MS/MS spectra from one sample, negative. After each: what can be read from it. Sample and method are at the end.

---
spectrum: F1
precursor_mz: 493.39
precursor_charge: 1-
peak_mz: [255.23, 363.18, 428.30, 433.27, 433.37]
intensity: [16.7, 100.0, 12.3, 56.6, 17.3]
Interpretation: Tentative composition C30H53O5-. Another ion of the same compound would help confirm this. It comes off at 11.1 min.

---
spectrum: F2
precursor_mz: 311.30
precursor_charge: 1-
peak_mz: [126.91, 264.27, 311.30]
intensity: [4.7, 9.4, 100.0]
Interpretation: Tentative composition C20H39O2-. A better scan would help confirm this. It comes off at 11.1 min.

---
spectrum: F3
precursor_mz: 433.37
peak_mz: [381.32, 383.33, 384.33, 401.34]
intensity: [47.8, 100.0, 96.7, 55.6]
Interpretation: Tentative composition C28H49O3-. Another ion of the same compound would help confirm this. It comes off at 11.1 min.

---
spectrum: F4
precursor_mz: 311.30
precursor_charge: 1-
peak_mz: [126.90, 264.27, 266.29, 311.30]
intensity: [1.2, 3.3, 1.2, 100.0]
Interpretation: The ion is C20H39O2-. A better scan would help confirm this. It comes off at 11.1 min.

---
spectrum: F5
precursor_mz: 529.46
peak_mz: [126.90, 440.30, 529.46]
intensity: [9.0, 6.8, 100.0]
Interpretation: Tentative composition C35H61O3-. A better scan would help confirm this. It comes off at 11.1 min.

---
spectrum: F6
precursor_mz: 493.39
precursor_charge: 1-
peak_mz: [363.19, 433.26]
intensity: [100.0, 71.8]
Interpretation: Tentative composition C30H53O5-. Another ion of the same compound would help confirm this. It comes off at 11.1 min.

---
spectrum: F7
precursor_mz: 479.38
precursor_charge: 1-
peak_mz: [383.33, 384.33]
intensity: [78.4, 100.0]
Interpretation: Tentative composition C29H51O5-. A better scan would help confirm this. It comes off at 11.1 min.

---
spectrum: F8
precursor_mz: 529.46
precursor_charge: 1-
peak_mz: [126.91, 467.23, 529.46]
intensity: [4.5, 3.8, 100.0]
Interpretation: Tentative composition C35H61O3-. A better scan would help confirm this. It comes off at 11.1 min.

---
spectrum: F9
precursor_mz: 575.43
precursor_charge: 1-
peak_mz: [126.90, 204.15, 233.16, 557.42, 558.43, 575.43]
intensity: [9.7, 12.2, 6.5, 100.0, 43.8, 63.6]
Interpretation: Tentative composition C35H59O6-. A better scan would help confirm this. It comes off at 11.2 min.

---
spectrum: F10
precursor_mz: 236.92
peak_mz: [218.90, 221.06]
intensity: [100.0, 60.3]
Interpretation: Reads as inorganic or metal-containing ion. A better scan would help confirm this. It comes off at 11.5 min.

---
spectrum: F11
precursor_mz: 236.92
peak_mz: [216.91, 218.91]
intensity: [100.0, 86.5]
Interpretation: Reads as inorganic or metal-containing ion. A better scan would help confirm this. It comes off at 11.6 min.

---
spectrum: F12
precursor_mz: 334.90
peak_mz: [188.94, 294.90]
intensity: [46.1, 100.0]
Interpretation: Reads as inorganic or metal-containing ion. A better scan would help confirm this. It comes off at 11.9 min.

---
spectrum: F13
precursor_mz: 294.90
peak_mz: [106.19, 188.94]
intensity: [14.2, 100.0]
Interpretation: Reads as inorganic or metal-containing ion. A better scan would help confirm this. It comes off at 12.0 min.

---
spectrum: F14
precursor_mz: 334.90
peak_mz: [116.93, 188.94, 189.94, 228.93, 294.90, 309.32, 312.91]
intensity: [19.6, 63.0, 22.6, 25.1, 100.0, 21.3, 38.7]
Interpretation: Reads as inorganic or metal-containing ion. A better scan would help confirm this. It comes off at 12.0 min.

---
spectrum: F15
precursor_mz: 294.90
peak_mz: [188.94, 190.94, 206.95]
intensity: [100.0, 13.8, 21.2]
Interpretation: Reads as inorganic or metal-containing ion. A better scan would help confirm this. It comes off at 12.0 min.

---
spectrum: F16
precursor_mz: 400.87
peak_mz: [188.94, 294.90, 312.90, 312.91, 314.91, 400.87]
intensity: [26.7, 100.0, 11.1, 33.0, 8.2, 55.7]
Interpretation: Reads as inorganic or metal-containing ion. A better scan would help confirm this. It comes off at 12.1 min.

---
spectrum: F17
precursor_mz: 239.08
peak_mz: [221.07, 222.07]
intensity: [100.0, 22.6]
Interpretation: Likely formula C8H16O8 ([M-H]-, ion C8H15O8-). A better scan would help confirm this. It comes off at 13.6 min.

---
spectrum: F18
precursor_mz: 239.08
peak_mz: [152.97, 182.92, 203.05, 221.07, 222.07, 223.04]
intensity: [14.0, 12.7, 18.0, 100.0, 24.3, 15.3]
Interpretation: Tentative composition C8H15O8-. A better scan would help confirm this. It comes off at 13.7 min.

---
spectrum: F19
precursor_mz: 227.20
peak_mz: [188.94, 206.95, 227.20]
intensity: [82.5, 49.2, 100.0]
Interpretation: Tentative composition C14H27O2-. A better scan would help confirm this. It comes off at 14.8 min.

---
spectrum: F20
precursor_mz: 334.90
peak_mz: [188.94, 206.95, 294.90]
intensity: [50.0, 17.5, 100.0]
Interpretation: Reads as inorganic or metal-containing ion. A better scan would help confirm this. It comes off at 14.8 min.

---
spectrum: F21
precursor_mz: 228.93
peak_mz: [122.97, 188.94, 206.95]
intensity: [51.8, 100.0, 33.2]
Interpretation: Reads as inorganic or metal-containing ion. A better scan would help confirm this. It comes off at 14.9 min.

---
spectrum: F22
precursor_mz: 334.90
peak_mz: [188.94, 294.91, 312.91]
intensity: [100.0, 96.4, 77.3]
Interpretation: Reads as inorganic or metal-containing ion. A better scan would help confirm this. It comes off at 14.9 min.

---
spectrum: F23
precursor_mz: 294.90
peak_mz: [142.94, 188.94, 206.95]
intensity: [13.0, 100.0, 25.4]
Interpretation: Reads as inorganic or metal-containing ion. A better scan would help confirm this. It comes off at 14.9 min.

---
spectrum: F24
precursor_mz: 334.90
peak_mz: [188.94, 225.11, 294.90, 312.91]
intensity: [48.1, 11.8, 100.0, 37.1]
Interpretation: Reads as inorganic or metal-containing ion. A better scan would help confirm this. It comes off at 15.0 min.

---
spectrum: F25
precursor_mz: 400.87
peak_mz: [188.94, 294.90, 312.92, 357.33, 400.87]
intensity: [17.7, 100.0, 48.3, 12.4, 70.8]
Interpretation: Reads as inorganic or metal-containing ion. A better scan would help confirm this. It comes off at 15.0 min.

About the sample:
Organism: Asparagopsis taxiformis
Mass spectrometer: Bruker timsTOF
Sample metadata: material: gametophyte thalli; sampling year: 2022; time: Summer; temp: 30; chromatography: Reversed phase; Phenomenex Kinetex C18 (50 x 2.1mm,1.7um)
Data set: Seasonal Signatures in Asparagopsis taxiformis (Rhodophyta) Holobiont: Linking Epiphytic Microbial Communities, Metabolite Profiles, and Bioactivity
